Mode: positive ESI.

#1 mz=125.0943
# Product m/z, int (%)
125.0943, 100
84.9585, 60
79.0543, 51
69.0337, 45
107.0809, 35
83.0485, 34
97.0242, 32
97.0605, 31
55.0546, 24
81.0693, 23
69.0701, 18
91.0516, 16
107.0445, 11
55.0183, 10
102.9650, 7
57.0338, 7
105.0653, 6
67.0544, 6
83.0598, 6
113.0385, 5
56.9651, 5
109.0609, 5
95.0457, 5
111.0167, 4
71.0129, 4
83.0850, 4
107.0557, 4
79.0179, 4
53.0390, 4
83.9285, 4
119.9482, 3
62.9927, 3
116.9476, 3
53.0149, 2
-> Fragments with one fitting formula: 83.0850 C6H11+, 83.0598 C4H7N2+, 83.0485 C5H7O+, 81.0693 C6H9+. Eluted at 28.0 min.

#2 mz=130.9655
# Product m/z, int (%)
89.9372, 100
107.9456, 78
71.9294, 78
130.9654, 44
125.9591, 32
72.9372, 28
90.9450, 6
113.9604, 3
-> Likely inorganic or metal-containing ion. Eluted at 27.9 min.

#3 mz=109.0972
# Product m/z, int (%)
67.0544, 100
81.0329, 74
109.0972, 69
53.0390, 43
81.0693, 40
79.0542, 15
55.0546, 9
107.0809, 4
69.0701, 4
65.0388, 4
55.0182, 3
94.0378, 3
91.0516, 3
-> No annotation. Eluted at 28.0 min.

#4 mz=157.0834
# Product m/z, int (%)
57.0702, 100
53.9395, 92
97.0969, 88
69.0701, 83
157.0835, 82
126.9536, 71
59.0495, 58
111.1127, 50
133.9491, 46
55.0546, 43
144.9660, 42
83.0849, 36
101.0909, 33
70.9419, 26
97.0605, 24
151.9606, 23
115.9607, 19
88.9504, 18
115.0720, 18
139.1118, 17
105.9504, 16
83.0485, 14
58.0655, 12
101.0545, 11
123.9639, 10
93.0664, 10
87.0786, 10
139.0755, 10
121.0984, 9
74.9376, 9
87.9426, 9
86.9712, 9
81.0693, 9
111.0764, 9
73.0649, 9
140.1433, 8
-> Best ion formula, uncertain: C6H14NaO3+. The call may need more than this one scan. Much of the strong signal is not assigned to this ion. Eluted at 27.9 min.

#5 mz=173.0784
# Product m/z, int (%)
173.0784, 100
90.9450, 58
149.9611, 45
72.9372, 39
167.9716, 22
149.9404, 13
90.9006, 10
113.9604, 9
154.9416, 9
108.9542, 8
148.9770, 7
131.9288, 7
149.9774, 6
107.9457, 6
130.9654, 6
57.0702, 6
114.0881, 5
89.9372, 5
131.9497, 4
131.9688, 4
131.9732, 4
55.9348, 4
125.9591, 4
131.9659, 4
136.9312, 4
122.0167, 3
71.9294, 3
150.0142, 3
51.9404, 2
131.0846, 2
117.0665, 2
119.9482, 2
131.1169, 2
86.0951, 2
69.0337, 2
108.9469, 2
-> Best ion formula, uncertain: C6H14NaO4+. The call may need more than this one scan. Much of the strong signal is not assigned to this ion. Eluted at 27.9 min.

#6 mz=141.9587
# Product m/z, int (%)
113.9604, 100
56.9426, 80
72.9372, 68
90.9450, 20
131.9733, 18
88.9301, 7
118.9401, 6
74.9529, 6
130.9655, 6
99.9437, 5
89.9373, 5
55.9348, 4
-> Likely inorganic or metal-containing ion. Eluted at 27.9 min.

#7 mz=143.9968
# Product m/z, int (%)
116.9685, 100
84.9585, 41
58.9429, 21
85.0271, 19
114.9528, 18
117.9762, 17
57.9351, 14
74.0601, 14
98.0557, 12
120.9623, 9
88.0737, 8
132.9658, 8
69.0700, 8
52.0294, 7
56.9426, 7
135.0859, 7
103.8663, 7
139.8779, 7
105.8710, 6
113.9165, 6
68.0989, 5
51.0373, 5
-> Likely inorganic or metal-containing ion. Eluted at 28.0 min.

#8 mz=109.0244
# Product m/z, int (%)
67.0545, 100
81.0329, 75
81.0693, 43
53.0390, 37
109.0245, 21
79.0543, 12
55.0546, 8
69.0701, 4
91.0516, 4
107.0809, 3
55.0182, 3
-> Unknown. Eluted at 28.0 min.

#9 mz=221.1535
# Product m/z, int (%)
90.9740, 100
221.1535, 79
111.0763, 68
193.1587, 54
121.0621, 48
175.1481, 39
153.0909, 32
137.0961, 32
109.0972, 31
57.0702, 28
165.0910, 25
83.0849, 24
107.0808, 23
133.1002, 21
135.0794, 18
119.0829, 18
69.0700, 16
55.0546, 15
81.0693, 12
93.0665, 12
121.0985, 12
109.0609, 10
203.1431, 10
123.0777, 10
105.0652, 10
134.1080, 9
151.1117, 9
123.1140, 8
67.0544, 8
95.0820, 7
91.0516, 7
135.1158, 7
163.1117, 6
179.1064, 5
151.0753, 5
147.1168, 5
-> Best ion formula, uncertain: C14H21O2+. The call may need more than this one scan. Eluted at 28.0 min.

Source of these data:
Source: Caenorhabditis elegans
MS platform: Q Exactive HF
Study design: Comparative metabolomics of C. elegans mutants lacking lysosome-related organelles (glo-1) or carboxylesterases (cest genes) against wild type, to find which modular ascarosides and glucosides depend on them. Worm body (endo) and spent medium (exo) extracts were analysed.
Method: positive ion mode
Genotype: cest-33 mutant
Material: worm body (endo-metabolome)
Dataset: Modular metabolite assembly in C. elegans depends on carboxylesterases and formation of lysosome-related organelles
Tags: metabolomics, C. elegans, carboxylesterase, biosynthesis, Lysosome related organelles, Gut granules
